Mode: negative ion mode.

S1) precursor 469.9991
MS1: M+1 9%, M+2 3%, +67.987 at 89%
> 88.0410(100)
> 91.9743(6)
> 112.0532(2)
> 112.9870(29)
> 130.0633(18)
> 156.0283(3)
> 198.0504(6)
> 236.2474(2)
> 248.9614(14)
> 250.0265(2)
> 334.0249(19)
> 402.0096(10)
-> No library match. Tentative formulas, best first: C12H12N3O15S- 0.08. RT 11.4 min. Collision energy 53.

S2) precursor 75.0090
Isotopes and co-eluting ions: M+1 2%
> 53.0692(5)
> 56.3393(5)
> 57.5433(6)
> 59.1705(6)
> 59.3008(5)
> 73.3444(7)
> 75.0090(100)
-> Ion formula C2H3O3-; adduct and structure open. A better scan would help confirm this. RT 12.3 min. Collision energy 53.

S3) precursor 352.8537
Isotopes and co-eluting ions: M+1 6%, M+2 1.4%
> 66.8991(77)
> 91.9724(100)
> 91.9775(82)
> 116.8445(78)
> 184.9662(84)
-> Reads as inorganic or metal-containing ion. (p = 0.65). RT 12.6 min. Collision energy 53.

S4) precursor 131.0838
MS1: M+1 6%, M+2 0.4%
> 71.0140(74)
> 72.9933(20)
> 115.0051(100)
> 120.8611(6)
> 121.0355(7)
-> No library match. No formula scored well. RT 12.7 min. Collision energy 53.

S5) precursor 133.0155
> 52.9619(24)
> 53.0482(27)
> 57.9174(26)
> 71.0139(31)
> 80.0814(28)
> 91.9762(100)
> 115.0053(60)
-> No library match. No formula scored well. Neutral losses: H2O to 115.0053. The spectrum may be mixed. RT 13.5 min. Collision energy 53.

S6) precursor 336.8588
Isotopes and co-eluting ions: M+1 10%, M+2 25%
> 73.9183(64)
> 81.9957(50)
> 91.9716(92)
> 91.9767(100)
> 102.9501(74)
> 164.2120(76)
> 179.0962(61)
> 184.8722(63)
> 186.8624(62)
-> Reads as inorganic or metal-containing ion. (p = 0.65). RT 13.8 min. Collision energy 53.

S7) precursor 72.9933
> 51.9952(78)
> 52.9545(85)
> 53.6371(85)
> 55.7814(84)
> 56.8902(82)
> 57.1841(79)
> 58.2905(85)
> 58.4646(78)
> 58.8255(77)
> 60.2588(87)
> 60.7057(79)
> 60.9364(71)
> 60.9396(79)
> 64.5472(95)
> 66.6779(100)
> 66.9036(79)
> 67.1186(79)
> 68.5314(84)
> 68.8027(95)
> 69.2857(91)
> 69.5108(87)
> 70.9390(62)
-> Reads as inorganic or metal-containing ion. (p = 0.65). RT 14.3 min. Collision energy 53.

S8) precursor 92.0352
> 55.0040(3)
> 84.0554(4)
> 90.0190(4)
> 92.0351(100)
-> Best ion formula, uncertain: C2H6NO3-. RT 15.6 min. Collision energy 53.

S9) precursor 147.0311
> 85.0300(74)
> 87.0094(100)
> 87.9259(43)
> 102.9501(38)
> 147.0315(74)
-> Best ion formula, uncertain: C5H7O5-. (p = 0.82) The spectrum may be mixed. RT 16.1 min. Collision energy 53.
Annotated peaks: 147.0315: C5H7O5- precursor | 87.0094: C3H3O3- loss of C2H4O2 | 85.0300: C4H5O2- loss of CH2O3

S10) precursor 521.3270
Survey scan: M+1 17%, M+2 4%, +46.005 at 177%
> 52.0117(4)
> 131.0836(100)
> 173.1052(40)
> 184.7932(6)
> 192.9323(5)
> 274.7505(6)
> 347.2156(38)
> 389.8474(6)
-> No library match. Tentative formulas, best first: C27H46N4O4P- 0.22. RT 16.5 min. Collision energy 53.

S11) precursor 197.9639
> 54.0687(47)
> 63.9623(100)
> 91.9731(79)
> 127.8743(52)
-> Reads as inorganic or metal-containing ion. (p = 0.65) The spectrum may be mixed. RT 18.1 min. Collision energy 53.

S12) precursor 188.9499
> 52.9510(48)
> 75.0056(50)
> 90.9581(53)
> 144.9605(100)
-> Reads as inorganic or metal-containing ion. (p = 0.65) The spectrum may be mixed. RT 19.7 min. Collision energy 53.

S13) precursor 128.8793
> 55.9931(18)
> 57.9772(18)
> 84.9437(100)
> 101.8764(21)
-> Reads as inorganic or metal-containing ion. (p = 0.65) The spectrum may be mixed. RT 20.5 min. Collision energy 53.

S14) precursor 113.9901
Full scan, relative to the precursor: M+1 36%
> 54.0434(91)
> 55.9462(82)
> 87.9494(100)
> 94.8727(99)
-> Reads as inorganic or metal-containing ion. (p = 0.65). RT 20.5 min. Collision energy 53.

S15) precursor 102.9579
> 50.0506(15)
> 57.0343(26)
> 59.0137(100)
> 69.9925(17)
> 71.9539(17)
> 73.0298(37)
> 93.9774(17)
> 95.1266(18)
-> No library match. No formula scored well. The spectrum may be mixed. RT 20.5 min. Collision energy 53.

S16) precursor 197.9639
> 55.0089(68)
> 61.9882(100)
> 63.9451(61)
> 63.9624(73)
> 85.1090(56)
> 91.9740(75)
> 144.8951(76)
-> Reads as inorganic or metal-containing ion. (p = 0.65) The spectrum may be mixed. RT 20.6 min. Collision energy 53.

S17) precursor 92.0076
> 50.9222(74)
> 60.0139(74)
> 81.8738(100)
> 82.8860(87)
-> Reads as inorganic or metal-containing ion. (p = 0.65) The spectrum may be mixed. RT 21.2 min. Collision energy 53.

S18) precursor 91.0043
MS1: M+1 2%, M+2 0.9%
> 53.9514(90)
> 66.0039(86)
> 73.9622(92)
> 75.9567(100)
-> Reads as inorganic or metal-containing ion. (p = 0.65). RT 22.8 min. Collision energy 53.

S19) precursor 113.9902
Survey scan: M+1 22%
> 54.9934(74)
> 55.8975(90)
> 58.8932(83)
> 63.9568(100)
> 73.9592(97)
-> Reads as inorganic or metal-containing ion. (p = 0.65). RT 22.8 min. Collision energy 53.

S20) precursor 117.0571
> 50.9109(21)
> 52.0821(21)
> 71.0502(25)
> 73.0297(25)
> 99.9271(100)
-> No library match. No formula scored well. The spectrum may be mixed. RT 23.9 min. Collision energy 53.

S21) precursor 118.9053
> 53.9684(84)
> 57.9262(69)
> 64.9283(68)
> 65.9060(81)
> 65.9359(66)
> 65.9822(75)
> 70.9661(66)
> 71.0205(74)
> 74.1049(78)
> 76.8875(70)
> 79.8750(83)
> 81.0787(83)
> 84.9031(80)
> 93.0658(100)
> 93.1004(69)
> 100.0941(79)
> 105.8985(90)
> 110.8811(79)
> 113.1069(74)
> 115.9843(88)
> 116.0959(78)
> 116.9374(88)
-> Reads as inorganic or metal-containing ion. (p = 0.65). RT 24.5 min. Collision energy 53.

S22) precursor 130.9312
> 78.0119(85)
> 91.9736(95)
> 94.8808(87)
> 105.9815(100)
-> Reads as inorganic or metal-containing ion. (p = 0.65) The spectrum may be mixed. RT 24.8 min. Collision energy 53.

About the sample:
Source: Rattus norvegicus
Acquired on: Thermo Q Exactive Orbitrap
Study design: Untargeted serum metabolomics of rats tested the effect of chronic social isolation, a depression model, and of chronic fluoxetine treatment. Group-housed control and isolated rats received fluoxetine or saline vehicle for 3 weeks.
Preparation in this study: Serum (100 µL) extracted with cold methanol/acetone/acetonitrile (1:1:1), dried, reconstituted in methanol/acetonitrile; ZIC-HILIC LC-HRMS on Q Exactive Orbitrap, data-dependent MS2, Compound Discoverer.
Sample: time: 3 weeks treatment; treatment: vehicle (saline); material: serum; health: control (group housed)
Study: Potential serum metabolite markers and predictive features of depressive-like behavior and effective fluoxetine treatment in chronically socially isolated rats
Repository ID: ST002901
